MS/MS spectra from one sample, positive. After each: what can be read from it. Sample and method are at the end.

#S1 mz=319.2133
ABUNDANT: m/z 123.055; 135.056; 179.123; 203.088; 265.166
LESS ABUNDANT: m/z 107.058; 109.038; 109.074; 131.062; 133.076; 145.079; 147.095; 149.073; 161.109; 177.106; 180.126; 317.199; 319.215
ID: Fragments with one fitting formula: 133.076 C8H9N2+. Elutes at 5.3 min.

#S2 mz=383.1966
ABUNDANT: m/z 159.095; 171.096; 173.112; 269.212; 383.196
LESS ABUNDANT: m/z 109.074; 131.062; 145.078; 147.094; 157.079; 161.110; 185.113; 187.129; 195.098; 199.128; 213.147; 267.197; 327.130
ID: Best ion formula, uncertain: C22H27N2O4+. Some main peaks are unassigned, so the spectrum may be mixed. Elutes at 5.3 min.

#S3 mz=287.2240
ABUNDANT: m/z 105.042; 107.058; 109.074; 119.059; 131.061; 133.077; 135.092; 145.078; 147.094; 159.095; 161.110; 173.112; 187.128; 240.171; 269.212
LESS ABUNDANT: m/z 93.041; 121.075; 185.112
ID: Losses from the precursor: H2O to 269.212. Fragments with one fitting formula: 135.092 C8H11N2+, 131.061 C8H7N2+, 121.075 C7H9N2+, 119.059 C7H7N2+. Elutes at 5.4 min.

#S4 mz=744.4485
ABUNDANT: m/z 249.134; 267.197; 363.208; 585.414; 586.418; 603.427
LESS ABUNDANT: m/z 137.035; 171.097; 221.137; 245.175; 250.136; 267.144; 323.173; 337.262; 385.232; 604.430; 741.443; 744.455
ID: Losses from the precursor: C2H8NO4P to 603.427. Elutes at 5.4 min.

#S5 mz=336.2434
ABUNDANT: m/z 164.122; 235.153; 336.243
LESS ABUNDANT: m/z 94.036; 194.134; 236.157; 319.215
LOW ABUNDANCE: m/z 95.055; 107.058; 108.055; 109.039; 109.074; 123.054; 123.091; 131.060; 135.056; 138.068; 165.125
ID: Losses from the precursor: NH3 to 319.215. Fragments with one fitting formula: 131.060 C8H7N2+, 123.091 C7H11N2+, 109.039 C5H5N2O+, 108.055 C5H6N3+. Elutes at 5.4 min.

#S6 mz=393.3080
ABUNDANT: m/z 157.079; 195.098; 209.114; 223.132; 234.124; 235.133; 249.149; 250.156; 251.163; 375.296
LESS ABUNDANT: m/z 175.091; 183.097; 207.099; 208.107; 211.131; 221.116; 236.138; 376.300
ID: Losses from the precursor: H2O to 375.296. Elutes at 5.4 min.

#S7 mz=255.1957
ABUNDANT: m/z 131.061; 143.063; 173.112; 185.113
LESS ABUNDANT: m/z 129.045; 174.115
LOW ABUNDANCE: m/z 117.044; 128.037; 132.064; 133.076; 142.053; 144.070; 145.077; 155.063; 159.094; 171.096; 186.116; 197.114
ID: Unassigned. Elutes at 5.5 min.

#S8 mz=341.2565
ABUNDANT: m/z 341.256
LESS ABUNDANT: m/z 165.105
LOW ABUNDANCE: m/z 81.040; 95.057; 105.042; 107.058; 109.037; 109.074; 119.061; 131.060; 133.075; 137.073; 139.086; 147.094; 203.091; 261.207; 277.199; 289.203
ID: Fragments with one fitting formula: 133.075 C8H9N2+, 131.060 C8H7N2+, 119.061 C7H7N2+. Elutes at 5.5 min.

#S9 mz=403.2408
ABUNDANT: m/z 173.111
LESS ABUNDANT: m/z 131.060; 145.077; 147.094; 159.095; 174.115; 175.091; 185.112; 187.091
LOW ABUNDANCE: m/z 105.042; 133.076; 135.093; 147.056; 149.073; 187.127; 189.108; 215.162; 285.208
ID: Fragments with one fitting formula: 133.076 C8H9N2+, 131.060 C8H7N2+. Elutes at 5.6 min.

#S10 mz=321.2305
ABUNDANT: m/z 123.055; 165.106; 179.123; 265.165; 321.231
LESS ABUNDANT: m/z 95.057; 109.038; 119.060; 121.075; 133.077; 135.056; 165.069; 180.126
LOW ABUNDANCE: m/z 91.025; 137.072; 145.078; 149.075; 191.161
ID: Fragments with one fitting formula: 119.060 C7H7N2+. Elutes at 5.6 min.

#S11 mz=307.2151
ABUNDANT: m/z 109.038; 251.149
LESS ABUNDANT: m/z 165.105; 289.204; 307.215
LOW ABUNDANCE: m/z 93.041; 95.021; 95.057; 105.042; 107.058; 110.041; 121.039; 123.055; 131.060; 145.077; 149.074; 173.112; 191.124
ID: Losses from the precursor: H2O to 289.204. Fragments with one fitting formula: 131.060 C8H7N2+. Elutes at 5.6 min.

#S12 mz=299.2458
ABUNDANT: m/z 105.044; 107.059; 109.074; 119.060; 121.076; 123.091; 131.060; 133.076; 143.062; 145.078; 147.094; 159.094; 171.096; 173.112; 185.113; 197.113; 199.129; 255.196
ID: Fragments with one fitting formula: 123.091 C7H11N2+, 121.076 C7H9N2+, 119.060 C7H7N2+, 105.044 C6H5N2+. Elutes at 5.6 min.

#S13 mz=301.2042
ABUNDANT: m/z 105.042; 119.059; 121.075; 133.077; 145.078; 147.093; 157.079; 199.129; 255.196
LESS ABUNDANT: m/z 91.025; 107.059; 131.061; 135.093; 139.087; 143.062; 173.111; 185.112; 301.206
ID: Fragments with one fitting formula: 139.087 C7H11N2O+, 131.061 C8H7N2+. Elutes at 5.6 min.

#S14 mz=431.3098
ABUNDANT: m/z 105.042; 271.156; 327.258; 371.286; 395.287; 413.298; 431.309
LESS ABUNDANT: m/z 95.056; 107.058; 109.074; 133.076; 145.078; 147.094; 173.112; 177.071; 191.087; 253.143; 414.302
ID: Losses from the precursor: H2O to 413.298, 2 H2O to 395.287. Fragments with one fitting formula: 133.076 C8H9N2+. Elutes at 5.7 min.

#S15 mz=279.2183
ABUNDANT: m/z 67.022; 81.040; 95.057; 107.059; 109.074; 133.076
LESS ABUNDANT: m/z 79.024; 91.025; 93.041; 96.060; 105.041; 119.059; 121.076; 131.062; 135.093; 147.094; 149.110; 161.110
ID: Fragments with one fitting formula: 133.076 C8H9N2+, 121.076 C7H9N2+. Elutes at 5.7 min.

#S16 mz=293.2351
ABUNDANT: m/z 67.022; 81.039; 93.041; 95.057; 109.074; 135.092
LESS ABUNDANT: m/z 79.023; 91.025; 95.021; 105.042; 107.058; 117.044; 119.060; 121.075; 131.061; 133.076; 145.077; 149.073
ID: Fragments with one fitting formula: 133.076 C8H9N2+. Elutes at 5.7 min.

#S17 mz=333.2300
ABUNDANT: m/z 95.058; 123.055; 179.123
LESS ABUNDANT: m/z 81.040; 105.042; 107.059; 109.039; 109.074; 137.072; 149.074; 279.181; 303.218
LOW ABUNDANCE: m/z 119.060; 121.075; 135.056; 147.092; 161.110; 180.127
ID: Losses from the precursor: CH2O to 303.218. Fragments with one fitting formula: 119.060 C7H7N2+. Elutes at 5.7 min.

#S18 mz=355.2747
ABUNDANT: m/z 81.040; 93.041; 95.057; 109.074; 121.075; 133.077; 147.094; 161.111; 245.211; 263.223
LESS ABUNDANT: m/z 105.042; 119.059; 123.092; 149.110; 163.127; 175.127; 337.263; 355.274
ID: Losses from the precursor: H2O to 337.263. Fragments with one fitting formula: 123.092 C7H11N2+. Elutes at 5.7 min.

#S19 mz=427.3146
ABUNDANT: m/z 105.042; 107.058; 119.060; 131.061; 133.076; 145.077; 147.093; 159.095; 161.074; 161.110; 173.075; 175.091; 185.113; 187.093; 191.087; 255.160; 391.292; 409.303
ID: Losses from the precursor: H2O to 409.303, 2 H2O to 391.292. Fragments with one fitting formula: 133.076 C8H9N2+, 119.060 C7H7N2+. Elutes at 5.7 min.

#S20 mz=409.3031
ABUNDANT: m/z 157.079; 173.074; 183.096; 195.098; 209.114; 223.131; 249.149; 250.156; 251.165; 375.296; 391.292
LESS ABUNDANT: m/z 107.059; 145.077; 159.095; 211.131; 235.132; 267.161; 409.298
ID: Losses from the precursor: H2O to 391.292. Elutes at 5.7 min.

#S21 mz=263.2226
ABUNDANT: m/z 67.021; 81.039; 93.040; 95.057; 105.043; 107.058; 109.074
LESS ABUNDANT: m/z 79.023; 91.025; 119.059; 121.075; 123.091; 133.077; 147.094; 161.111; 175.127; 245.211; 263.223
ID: Losses from the precursor: H2O to 245.211. Fragments with one fitting formula: 123.091 C7H11N2+. Elutes at 5.7 min.

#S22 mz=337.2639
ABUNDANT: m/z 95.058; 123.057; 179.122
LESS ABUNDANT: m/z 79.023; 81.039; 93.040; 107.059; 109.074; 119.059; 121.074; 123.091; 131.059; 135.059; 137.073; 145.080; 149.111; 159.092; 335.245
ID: Fragments with one fitting formula: 123.091 C7H11N2+. Elutes at 5.8 min.

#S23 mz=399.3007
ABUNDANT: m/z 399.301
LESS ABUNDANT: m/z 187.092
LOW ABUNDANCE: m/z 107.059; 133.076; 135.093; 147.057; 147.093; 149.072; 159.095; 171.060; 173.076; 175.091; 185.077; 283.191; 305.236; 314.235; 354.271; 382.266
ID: Fragments with one fitting formula: 133.076 C8H9N2+. Elutes at 5.8 min.

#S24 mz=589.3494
ABUNDANT: m/z 109.074; 491.371 [C30H51O5+ loss of H3PO4]; 492.373
LESS ABUNDANT: m/z 155.084 [C5H16O3P+]; 229.127; 263.222 [C14H31O4+]
LOW ABUNDANCE: m/z 81.039; 95.057; 123.092; 133.077; 135.092; 147.094; 149.110; 154.988; 173.098; 285.209; 493.377; 587.389
ID: Best ion formula, uncertain: C30H54O9P+. This ion alone may not settle the call. Confidence 0.53. Elutes at 5.8 min.

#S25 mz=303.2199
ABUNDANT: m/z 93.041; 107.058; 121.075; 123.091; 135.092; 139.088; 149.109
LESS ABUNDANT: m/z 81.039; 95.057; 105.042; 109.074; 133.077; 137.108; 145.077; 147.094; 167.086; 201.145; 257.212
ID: Fragments with one fitting formula: 137.108 C8H13N2+. Elutes at 5.8 min.

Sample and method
Organism: Collybia cookei
Instrument: impact HD
Study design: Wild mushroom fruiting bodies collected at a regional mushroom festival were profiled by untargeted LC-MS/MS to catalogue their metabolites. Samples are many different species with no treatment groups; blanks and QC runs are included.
Extract: methanol
Material: mushroom fruiting body tissue
Setting: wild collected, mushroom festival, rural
Title: Mount Pisgah Mushrooms 2019 Samples
